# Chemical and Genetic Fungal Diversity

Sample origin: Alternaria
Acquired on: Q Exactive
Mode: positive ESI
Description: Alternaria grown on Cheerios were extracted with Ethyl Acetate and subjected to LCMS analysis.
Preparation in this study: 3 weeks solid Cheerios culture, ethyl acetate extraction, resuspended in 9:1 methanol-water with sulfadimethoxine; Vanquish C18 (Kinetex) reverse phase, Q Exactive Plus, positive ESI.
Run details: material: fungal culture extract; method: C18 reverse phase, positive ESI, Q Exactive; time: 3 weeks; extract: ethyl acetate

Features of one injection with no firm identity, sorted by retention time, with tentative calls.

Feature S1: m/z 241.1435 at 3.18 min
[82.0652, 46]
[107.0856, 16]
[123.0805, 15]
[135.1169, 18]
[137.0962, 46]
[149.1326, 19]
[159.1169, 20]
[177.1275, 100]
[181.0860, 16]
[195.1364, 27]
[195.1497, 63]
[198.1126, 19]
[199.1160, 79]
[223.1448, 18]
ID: Mass differences fit CH2O2 + H2O to 177.1275. By mass alone: 149.1326 C11H17+, 137.0962 C9H13O+, 135.1169 C10H15+, 107.0856 C8H11+, 82.0652 C5H8N+.

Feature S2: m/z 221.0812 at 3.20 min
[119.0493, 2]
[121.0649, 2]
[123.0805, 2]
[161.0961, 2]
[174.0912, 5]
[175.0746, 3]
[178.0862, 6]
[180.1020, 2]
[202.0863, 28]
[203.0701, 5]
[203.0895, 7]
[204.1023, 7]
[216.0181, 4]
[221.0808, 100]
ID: Mass differences fit H2O to 203.0701, CH2O2 to 175.0746. Ion formula probably C12H13O4+.

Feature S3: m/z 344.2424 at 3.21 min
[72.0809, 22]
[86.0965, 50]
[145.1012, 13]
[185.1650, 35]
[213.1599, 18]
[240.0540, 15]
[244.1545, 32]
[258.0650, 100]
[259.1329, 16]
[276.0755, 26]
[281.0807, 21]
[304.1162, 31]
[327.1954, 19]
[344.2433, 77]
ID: Ion formula probably C18H34NO5+. A better scan would help confirm this. Some main peaks are unassigned, so the spectrum may be mixed.
